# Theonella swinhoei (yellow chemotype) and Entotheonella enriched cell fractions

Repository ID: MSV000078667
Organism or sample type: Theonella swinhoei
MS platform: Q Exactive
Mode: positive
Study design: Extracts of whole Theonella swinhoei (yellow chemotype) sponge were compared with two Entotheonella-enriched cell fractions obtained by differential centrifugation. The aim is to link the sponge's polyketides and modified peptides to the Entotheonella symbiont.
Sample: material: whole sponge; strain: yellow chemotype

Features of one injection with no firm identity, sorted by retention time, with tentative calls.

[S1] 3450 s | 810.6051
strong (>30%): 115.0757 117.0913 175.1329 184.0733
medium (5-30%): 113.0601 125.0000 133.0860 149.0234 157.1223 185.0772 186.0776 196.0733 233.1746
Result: Small ions: 117.0913 C6H13O2+, 115.0757 C6H11O2+, 113.0601 C6H9O2+.

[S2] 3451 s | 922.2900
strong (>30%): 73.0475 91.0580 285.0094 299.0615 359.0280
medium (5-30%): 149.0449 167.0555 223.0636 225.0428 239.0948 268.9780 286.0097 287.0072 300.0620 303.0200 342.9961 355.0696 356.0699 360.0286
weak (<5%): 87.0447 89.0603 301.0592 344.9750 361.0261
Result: Reads as siloxane background ion.

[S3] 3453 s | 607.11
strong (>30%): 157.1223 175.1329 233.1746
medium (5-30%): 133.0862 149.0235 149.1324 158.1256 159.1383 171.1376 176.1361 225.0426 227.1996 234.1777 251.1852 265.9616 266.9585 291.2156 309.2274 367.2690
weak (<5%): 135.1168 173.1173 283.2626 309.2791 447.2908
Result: Small ions: 159.1383 C9H19O2+.

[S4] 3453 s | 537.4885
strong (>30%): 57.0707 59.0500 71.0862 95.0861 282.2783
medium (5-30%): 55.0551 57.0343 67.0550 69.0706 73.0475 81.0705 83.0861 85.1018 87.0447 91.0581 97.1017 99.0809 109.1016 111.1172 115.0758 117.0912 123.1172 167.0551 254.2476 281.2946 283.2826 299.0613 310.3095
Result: Small ions: 123.1172 C9H15+, 117.0912 C6H13O2+, 115.0758 C6H11O2+, 111.1172 C8H15+, 109.1016 C8H13+, 99.0809 C6H11O+, 97.1017 C7H13+, 95.0861 C7H11+, 87.0447 C4H7O2+, 85.1018 C6H13+, 83.0861 C6H11+, 81.0705 C6H9+, 71.0862 C5H11+, 69.0706 C5H9+, 67.0550 C5H7+, 59.0500 C3H7O+, 57.0707 C4H9+, 57.0343 C3H5O+.

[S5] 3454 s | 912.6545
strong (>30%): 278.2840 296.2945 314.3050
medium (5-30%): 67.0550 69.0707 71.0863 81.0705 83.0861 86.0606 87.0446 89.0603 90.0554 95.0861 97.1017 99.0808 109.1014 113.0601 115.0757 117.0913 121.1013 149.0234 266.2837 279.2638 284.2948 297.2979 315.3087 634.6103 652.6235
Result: Small ions: 121.1013 C9H13+, 117.0913 C6H13O2+, 115.0757 C6H11O2+, 113.0601 C6H9O2+, 109.1014 C8H13+, 99.0808 C6H11O+, 97.1017 C7H13+, 95.0861 C7H11+, 90.0554 C3H8NO2+, 89.0603 C4H9O2+, 87.0446 C4H7O2+, 86.0606 C4H8NO+, 83.0861 C6H11+, 81.0705 C6H9+, 71.0863 C5H11+, 69.0707 C5H9+, 67.0550 C5H7+. Commonly read as 89.0603 (polyethylene glycol unit), though other structures fit.

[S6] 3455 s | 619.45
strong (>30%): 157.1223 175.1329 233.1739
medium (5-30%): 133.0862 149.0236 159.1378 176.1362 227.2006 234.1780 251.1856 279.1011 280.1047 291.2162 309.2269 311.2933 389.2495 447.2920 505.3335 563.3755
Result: Not annotated.

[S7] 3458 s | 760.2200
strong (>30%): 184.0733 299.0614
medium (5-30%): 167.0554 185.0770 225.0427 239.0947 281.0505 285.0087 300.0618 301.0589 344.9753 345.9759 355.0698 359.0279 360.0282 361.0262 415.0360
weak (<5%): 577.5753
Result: Reads as siloxane background ion.

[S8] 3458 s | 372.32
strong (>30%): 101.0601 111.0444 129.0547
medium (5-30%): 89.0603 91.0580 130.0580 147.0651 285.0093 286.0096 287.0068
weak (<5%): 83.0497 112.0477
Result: Small ions: 111.0444 C6H7O2+, 101.0601 C5H9O2+, 89.0603 C4H9O2+.

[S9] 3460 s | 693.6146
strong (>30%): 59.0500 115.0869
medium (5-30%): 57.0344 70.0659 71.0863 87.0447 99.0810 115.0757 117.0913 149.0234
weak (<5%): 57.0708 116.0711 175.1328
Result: Small ions: 117.0913 C6H13O2+, 115.0869 C5H11N2O+, 115.0757 C6H11O2+, 99.0810 C6H11O+, 87.0447 C4H7O2+, 71.0863 C5H11+, 70.0659 C4H8N+, 59.0500 C3H7O+. Commonly read as 70.0659 (proline immonium), though other structures fit.

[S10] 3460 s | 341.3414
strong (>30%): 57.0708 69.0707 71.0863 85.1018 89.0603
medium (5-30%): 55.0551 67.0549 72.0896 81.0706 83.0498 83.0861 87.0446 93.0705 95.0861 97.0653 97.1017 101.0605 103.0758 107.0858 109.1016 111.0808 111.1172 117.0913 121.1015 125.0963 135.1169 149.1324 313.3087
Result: Small ions: 125.0963 C8H13O+, 121.1015 C9H13+, 117.0913 C6H13O2+, 111.1172 C8H15+, 111.0808 C7H11O+, 109.1016 C8H13+, 107.0858 C8H11+, 103.0758 C5H11O2+, 101.0605 C5H9O2+, 97.1017 C7H13+, 97.0653 C6H9O+, 95.0861 C7H11+, 93.0705 C7H9+, 89.0603 C4H9O2+, 87.0446 C4H7O2+, 85.1018 C6H13+, 83.0861 C6H11+, 83.0498 C5H7O+, 81.0706 C6H9+, 71.0863 C5H11+, 69.0707 C5H9+, 67.0549 C5H7+. Commonly read as 89.0603 (polyethylene glycol unit), though other structures fit.

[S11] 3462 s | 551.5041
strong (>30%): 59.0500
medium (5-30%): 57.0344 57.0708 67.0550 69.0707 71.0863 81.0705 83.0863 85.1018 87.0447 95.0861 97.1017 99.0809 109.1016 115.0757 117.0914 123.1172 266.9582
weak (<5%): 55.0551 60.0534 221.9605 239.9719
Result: Small ions: 123.1172 C9H15+, 117.0914 C6H13O2+, 115.0757 C6H11O2+, 109.1016 C8H13+, 99.0809 C6H11O+, 97.1017 C7H13+, 95.0861 C7H11+, 87.0447 C4H7O2+, 85.1018 C6H13+, 83.0863 C6H11+, 81.0705 C6H9+, 71.0863 C5H11+, 69.0707 C5H9+, 67.0550 C5H7+, 59.0500 C3H7O+.

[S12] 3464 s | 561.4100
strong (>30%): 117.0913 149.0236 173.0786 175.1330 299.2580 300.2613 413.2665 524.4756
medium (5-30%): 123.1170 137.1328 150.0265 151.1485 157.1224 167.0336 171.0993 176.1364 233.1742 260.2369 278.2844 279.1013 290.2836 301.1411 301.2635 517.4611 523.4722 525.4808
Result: Small ions: 151.1485 C11H19+, 137.1328 C10H17+, 123.1170 C9H15+, 117.0913 C6H13O2+.

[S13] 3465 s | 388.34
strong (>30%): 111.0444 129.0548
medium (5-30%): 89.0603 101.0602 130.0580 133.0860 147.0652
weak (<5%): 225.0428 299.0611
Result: Small ions: 129.0548 C6H9O3+, 111.0444 C6H7O2+, 101.0602 C5H9O2+, 89.0603 C4H9O2+. Commonly read as 89.0603 (polyethylene glycol unit), though other structures fit.

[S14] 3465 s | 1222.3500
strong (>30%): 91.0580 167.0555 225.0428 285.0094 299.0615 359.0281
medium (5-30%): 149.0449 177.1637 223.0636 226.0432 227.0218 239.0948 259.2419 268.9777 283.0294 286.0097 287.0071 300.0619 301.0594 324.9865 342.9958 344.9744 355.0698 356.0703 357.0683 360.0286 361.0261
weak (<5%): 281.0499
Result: Reads as siloxane background ion.

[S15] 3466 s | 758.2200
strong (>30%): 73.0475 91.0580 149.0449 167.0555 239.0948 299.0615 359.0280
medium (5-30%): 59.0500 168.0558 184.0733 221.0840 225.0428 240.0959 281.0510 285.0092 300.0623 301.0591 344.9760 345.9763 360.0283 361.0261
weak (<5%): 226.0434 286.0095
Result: Reads as siloxane background ion.

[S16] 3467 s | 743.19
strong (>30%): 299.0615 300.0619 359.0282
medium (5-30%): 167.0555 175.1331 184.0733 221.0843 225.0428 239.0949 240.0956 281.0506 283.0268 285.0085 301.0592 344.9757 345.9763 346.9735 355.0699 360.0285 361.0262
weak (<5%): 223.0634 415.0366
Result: Reads as siloxane background ion.

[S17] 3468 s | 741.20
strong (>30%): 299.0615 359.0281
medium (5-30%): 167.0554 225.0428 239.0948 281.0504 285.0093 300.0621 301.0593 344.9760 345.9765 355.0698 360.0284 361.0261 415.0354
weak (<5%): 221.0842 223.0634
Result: Reads as siloxane background ion.

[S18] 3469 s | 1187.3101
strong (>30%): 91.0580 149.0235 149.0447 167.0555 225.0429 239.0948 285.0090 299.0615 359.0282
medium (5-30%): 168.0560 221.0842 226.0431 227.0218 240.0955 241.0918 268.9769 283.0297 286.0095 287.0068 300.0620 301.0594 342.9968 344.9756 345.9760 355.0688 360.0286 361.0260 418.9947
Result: Reads as siloxane background ion.

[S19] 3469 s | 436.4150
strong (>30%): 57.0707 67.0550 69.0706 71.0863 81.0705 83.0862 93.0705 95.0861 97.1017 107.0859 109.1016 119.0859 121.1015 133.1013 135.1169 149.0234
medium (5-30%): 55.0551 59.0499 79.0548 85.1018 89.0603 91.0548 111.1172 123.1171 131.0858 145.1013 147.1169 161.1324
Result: Small ions: 131.0858 C10H11+, 123.1171 C9H15+, 121.1015 C9H13+, 119.0859 C9H11+, 111.1172 C8H15+, 109.1016 C8H13+, 107.0859 C8H11+, 97.1017 C7H13+, 95.0861 C7H11+, 93.0705 C7H9+, 91.0548 C7H7+, 89.0603 C4H9O2+, 85.1018 C6H13+, 83.0862 C6H11+, 81.0705 C6H9+, 79.0548 C6H7+, 71.0863 C5H11+, 69.0706 C5H9+, 67.0550 C5H7+, 59.0499 C3H7O+. Commonly read as 91.0548 (benzyl or tropylium), 89.0603 (polyethylene glycol unit), though other structures fit.
